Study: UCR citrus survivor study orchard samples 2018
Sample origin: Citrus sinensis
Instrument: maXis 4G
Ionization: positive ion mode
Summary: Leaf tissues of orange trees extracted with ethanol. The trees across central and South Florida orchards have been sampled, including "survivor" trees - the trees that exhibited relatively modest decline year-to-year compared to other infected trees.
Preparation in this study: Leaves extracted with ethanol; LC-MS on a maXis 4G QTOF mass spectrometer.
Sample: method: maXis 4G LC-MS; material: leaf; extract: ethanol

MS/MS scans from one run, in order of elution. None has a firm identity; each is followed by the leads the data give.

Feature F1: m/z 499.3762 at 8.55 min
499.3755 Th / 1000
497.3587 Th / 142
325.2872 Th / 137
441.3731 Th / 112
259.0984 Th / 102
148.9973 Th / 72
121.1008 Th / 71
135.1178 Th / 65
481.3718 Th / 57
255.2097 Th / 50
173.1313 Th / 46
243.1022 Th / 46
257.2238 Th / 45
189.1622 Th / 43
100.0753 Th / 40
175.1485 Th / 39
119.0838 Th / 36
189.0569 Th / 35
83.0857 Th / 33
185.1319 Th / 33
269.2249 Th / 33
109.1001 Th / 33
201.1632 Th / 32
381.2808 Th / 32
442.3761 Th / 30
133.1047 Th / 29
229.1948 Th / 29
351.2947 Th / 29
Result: C30H52NaO4+; most likely C30H52O4 as [M+Na]+. No structure assigned.
Peak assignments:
m/z 83.0857 C6H11+
m/z 121.1008 C9H13+
m/z 135.1178 C10H15+
m/z 175.1485 C13H19+
m/z 185.1319 C14H17+
m/z 201.1632 C15H21+
m/z 229.1948 C17H25+
m/z 441.3731 C30H49O2+ (loss of H3NaO2)
m/z 499.3755 C30H52NaO4+ (precursor)
Ranked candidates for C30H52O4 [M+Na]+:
Panaxatriol, CC1(C)CCCC(C)(C2CCC3(C)C2C(O)CC2C4(C)CCC(O)C(C)(C)C4C(O)CC23C)O1 (0.44)
Sarcoaldesterol A, CC(C)C(C)C1(C)CC1C(C)C1CCC2C3CC(O)C4(O)CC(O)CCC4(C)C3C(O)CC12C (0.04)
CC(C)(O)C1CCC(C)(C2CCC3(C)C2C(O)CC2C4(C)CCC(O)C(C)(C)C4CCC23C)O1 (0.03)
something else (0.49)

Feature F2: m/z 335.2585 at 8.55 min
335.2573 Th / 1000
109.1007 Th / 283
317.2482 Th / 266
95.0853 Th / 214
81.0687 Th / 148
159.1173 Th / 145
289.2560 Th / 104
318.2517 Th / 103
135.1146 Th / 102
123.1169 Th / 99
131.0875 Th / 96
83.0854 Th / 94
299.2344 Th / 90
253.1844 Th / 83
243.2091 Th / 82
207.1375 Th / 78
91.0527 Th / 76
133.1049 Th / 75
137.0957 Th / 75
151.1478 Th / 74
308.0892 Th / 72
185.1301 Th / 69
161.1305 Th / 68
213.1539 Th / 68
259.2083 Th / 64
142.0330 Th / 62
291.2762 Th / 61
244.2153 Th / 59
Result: The ion is C21H35O3+.

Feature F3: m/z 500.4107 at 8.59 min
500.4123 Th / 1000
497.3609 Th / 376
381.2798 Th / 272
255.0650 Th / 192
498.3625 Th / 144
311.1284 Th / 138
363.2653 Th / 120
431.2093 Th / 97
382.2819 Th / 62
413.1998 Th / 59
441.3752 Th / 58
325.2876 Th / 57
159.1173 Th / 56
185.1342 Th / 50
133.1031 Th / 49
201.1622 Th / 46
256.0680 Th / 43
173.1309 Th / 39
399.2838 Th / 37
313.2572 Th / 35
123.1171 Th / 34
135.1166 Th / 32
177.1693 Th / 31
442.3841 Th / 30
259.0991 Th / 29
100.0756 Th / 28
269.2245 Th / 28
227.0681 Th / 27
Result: By mass alone: 159.1173 C12H15+, 135.1166 C10H15+, 123.1171 C9H15+, 100.0756 C5H10NO+.

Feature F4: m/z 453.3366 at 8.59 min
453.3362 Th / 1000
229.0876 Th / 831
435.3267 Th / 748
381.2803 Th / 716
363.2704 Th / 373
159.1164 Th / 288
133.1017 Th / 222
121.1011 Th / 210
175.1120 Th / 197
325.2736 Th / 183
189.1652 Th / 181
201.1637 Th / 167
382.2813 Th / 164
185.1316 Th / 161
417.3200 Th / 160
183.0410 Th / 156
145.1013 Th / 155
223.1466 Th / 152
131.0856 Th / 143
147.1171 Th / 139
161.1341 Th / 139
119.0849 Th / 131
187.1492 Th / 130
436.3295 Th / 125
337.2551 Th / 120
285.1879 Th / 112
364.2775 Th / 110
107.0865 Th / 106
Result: The ion is C30H45O3+.
Peak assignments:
m/z 107.0865 C8H11+
m/z 119.0849 C9H11+
m/z 121.1011 C9H13+
m/z 131.0856 C10H11+
m/z 133.1017 C10H13+
m/z 145.1013 C11H13+
m/z 147.1171 C11H15+
m/z 159.1164 C12H15+
m/z 175.1120 C12H15O+
m/z 187.1492 C14H19+
m/z 201.1637 C15H21+
m/z 325.2736 C20H37O3+
m/z 364.2775 C26H36O+•
m/z 381.2803 C26H37O2+ (loss of C4H8O)
m/z 435.3267 C30H43O2+ (loss of H2O)
m/z 453.3362 C30H45O3+ (precursor)

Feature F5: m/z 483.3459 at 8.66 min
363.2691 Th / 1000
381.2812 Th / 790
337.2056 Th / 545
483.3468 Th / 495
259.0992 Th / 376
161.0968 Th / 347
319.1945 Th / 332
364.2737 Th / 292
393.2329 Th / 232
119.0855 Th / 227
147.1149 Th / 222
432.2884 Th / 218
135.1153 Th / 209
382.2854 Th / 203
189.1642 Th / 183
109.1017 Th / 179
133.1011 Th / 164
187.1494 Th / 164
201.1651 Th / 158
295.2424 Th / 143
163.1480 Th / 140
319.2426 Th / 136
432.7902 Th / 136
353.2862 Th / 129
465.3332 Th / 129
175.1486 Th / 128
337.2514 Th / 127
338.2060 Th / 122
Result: The ion is C31H47O4+.

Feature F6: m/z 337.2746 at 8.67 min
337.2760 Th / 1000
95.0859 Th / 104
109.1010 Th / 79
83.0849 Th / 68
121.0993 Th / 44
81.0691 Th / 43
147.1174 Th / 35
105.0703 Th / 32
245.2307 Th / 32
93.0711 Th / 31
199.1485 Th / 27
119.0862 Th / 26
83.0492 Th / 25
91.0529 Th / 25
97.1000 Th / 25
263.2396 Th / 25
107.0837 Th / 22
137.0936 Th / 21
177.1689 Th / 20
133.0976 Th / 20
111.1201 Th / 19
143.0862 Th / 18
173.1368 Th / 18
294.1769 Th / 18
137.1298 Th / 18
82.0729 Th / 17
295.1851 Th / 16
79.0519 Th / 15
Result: The ion is C21H37O3+.

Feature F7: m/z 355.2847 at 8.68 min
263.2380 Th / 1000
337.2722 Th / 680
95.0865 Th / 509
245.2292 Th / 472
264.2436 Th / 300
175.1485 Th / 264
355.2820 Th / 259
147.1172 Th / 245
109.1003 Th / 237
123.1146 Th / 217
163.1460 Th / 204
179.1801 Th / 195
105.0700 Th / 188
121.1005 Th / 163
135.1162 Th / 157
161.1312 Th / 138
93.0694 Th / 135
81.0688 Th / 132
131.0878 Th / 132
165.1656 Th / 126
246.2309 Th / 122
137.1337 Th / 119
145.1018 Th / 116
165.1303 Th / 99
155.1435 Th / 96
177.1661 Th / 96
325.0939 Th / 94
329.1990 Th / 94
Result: Probably MG 18:2, C21H38O4, as [M+H]+.
Peak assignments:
m/z 93.0694 C7H9+
m/z 95.0865 C7H11+
m/z 105.0700 C8H9+
m/z 121.1005 C9H13+
m/z 135.1162 C10H15+
m/z 145.1018 C11H13+
m/z 147.1172 C11H15+
m/z 155.1435 C10H19O+
m/z 175.1485 C13H19+
m/z 179.1801 C13H23+
m/z 263.2380 C18H31O+ (loss of C3H8O3)
m/z 355.2820 C21H39O4+ (precursor)

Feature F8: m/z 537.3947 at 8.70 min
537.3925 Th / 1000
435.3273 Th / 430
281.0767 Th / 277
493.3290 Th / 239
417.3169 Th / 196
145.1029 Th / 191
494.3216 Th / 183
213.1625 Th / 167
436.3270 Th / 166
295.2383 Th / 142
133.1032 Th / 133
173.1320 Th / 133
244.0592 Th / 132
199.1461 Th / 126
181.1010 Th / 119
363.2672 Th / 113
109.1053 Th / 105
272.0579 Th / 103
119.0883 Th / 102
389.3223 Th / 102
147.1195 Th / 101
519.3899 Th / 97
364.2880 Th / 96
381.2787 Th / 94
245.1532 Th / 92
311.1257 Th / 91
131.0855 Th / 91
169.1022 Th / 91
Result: The ion is C35H53O4+.

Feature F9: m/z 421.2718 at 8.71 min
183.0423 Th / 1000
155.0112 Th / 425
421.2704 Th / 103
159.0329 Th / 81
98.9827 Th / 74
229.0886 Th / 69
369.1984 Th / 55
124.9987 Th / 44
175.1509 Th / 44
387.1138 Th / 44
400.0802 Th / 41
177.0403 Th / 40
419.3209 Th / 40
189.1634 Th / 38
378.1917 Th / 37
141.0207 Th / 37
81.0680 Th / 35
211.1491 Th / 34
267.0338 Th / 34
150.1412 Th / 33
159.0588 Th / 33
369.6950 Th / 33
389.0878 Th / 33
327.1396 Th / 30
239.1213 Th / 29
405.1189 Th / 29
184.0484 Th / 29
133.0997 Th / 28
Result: Tentative composition C21H42O6P+.
Peak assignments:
m/z 155.0112 C3H8O5P+
m/z 183.0423 C5H12O5P+
m/z 421.2704 C21H42O6P+ (precursor)
Ranked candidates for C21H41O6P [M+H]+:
CCCCCCCCC=CCCCCCCCC1OCC(COP(=O)(O)O)O1 (0.18)
CCCCCCCC=CCCCCCCCCC1OCC(COP(=O)(O)O)O1 (0.15)
CCCCCCCCCCCCCCCC(=O)OC=CCOP(=O)(O)OCC (0.13)
something else (0.54)

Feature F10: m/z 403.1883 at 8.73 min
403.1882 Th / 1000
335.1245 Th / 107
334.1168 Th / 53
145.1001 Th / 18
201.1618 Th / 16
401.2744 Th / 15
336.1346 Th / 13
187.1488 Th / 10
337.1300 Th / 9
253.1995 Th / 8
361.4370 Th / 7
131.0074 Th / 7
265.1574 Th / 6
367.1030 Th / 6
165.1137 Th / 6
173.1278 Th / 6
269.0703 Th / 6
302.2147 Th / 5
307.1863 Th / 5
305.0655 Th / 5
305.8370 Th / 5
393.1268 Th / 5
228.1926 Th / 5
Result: [M+Na]+ of C24H28O4; a weak lead is Clausarin, C=CC(C)(C)c1cc2c(O)c3c(c(C(C)(C)C=C)c2oc1=O)OC(C)(C)C=C3 or something close to it. Another ion of the same compound would help confirm this.
Peak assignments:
m/z 187.1488 C14H19+
m/z 265.1574 C17H22NaO+
m/z 334.1168 C19H19NaO4+•
m/z 335.1245 C19H20NaO4+ (loss of C5H8)
m/z 336.1346 C19H21NaO4+•
m/z 403.1882 C24H28NaO4+ (precursor)

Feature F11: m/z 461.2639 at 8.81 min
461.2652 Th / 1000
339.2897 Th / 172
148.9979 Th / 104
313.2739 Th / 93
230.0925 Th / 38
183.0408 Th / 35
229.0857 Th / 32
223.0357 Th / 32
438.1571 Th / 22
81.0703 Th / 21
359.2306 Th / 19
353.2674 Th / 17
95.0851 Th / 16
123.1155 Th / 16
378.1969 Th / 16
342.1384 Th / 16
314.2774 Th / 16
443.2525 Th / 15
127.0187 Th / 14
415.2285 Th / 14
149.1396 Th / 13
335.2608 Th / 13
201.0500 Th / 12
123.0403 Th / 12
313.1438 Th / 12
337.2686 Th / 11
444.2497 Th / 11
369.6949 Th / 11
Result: Tentative composition C21H43NaO7P+. A better scan would help confirm this.

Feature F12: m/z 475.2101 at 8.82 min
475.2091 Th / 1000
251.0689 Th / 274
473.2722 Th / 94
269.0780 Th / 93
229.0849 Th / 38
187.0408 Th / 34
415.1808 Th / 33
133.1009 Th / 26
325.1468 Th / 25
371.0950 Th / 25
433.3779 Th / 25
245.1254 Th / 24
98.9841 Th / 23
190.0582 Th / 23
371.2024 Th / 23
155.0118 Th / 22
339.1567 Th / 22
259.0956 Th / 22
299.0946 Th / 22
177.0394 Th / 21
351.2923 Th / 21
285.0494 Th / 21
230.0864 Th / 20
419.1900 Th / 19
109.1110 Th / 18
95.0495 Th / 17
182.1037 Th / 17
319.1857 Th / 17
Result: Tentative composition C27H32NaO6+.
Peak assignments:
m/z 95.0495 C6H7O+
m/z 133.1009 C10H13+
m/z 177.0394 C6H9O6+
m/z 251.0689 C14H12NaO3+
m/z 269.0780 C14H14NaO4+
m/z 339.1567 C19H24NaO4+
m/z 371.2024 C26H27O2+
m/z 475.2091 C27H32NaO6+ (precursor)

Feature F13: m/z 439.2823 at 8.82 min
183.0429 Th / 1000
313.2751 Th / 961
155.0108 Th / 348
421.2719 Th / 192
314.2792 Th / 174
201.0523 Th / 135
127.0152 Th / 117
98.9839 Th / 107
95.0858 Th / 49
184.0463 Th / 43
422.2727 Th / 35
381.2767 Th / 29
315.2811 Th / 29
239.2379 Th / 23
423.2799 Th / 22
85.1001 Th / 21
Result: [M+H]+ of C21H43O7P; a weak lead is CCCCCCCCCCCCCCCC(=O)OCC(O)COP(=O)(O)OCC or something close to it.
Peak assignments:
m/z 95.0858 C7H11+
m/z 98.9839 H4O4P+
m/z 127.0152 C2H8O4P+
m/z 155.0108 C3H8O5P+
m/z 183.0429 C5H12O5P+
m/z 201.0523 C5H14O6P+
m/z 313.2751 C19H37O3+
m/z 421.2719 C21H42O6P+ (loss of H2O)
Ranked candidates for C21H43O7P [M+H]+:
CCCCCCCCCCCCCCCC(=O)OCC(O)COP(=O)(O)OCC (0.68)
CCCCCCCCCCCCCCCC(=O)OCC(O)COP(=O)(OC)OC (0.07)
something else (0.25)

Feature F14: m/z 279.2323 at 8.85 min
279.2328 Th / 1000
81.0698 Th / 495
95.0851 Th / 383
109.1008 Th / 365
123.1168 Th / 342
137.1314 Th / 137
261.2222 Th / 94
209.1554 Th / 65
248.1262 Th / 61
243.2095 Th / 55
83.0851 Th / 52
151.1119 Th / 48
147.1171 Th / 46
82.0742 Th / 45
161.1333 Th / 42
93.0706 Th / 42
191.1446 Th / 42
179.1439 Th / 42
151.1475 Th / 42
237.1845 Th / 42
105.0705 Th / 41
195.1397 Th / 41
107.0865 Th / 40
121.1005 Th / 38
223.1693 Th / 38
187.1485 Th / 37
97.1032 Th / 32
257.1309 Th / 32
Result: Probably FA 18:3, C18H30O2, as [M+H]+.
Peak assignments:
m/z 81.0698 C6H9+
m/z 83.0851 C6H11+
m/z 93.0706 C7H9+
m/z 95.0851 C7H11+
m/z 105.0705 C8H9+
m/z 107.0865 C8H11+
m/z 109.1008 C8H13+
m/z 121.1005 C9H13+
m/z 123.1168 C9H15+
m/z 147.1171 C11H15+
m/z 151.1119 C10H15O+
m/z 151.1475 C11H19+
m/z 161.1333 C12H17+
m/z 179.1439 C12H19O+
m/z 223.1693 C14H23O2+ (loss of C4H8)
m/z 237.1845 C15H25O2+ (loss of C3H6)
m/z 261.2222 C18H29O+ (loss of H2O)
m/z 279.2328 C18H31O2+ (precursor)

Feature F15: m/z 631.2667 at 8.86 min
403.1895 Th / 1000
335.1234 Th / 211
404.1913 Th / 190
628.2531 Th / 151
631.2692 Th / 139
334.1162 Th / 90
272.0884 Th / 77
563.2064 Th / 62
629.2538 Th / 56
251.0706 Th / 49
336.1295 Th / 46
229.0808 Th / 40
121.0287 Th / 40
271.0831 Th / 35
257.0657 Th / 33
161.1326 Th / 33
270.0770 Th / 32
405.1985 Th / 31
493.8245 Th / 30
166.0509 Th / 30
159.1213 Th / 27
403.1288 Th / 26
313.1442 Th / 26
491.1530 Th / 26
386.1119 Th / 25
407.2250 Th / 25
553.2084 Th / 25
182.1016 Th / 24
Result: C38H40NaO7+; most likely C38H40O7 as [M+Na]+. No structure assigned.
Peak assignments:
m/z 251.0706 C16H11O3+
m/z 631.2692 C38H40NaO7+ (precursor)
Ranked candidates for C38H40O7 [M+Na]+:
C=CC(C)(C)c1cc2c(OC3CC(C)(C)Oc4ccc5ccc(=O)oc5c43)c3c(c(C(C)(C)C=C)c2oc1=O)OC(C)(C)C=C3 (in silico) (0.14)
something else (0.86)

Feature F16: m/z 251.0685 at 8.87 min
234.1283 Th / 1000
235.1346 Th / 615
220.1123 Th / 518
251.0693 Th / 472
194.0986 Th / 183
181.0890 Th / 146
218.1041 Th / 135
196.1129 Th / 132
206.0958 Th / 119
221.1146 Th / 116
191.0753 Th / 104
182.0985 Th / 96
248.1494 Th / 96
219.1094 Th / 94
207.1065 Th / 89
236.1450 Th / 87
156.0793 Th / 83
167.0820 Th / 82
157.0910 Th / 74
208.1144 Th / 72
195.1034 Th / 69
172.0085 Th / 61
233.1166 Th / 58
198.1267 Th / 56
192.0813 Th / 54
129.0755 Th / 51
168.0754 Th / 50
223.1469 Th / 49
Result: Tentative composition C14H12NaO3+. A better scan would help confirm this.

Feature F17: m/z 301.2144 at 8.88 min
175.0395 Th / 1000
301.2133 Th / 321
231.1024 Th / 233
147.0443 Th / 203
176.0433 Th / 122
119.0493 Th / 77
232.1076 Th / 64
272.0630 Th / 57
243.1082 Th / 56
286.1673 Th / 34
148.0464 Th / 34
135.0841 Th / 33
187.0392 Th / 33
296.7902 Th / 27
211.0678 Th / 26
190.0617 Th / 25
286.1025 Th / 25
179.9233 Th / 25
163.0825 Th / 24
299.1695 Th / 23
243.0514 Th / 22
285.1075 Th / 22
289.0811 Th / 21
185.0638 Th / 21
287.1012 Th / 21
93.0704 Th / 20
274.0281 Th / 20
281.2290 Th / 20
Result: The ion is C18H30NaO2+. Another ion of the same compound would help confirm this. Some main peaks are unassigned, so the spectrum may be mixed.

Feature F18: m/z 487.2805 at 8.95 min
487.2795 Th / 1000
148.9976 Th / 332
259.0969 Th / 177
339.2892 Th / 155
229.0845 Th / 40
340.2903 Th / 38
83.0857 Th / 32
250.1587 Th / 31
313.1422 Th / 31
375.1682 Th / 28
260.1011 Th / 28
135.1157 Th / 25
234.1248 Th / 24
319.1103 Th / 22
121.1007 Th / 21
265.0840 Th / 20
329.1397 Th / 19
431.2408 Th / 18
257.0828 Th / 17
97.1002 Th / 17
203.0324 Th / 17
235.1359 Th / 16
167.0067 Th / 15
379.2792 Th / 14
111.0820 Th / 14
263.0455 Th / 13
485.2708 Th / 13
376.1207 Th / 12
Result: C23H45NaO7P+; most likely C23H45O7P as [M+Na]+. No structure assigned. A better scan would help confirm this.
Peak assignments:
m/z 83.0857 C6H11+
m/z 121.1007 C9H13+
m/z 148.9976 C2H7NaO4P+
m/z 313.1422 C12H26O7P+
m/z 339.2892 C21H39O3+
m/z 487.2795 C23H45NaO7P+ (precursor)
Ranked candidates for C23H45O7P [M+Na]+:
CCCCCCCCC=CCCCCCCCC(=O)OCC(O)COP(=O)(O)OCC (0.37)
CCCCCCCCC=CCCCCCCCC(=O)OCC(O)COP(=O)(OC)OC (0.20)
something else (0.43)

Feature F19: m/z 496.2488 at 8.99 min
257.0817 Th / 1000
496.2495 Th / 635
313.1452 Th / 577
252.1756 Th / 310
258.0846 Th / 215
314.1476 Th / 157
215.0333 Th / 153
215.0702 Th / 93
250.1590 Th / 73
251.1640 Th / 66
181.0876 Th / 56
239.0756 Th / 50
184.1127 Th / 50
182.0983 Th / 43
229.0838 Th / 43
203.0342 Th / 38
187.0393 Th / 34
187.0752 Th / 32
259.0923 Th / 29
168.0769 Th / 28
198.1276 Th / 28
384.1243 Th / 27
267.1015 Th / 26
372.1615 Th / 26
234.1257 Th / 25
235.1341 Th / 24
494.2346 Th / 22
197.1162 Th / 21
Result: Tentative composition C32H34NO4+.
Peak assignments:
m/z 184.1127 C13H14N+
m/z 215.0333 C12H7O4+
m/z 215.0702 C13H11O3+
m/z 250.1590 C18H20N+
m/z 251.1640 C15H23O3+
m/z 252.1756 C18H22N+
m/z 257.0817 C15H13O4+
m/z 496.2495 C32H34NO4+ (precursor)
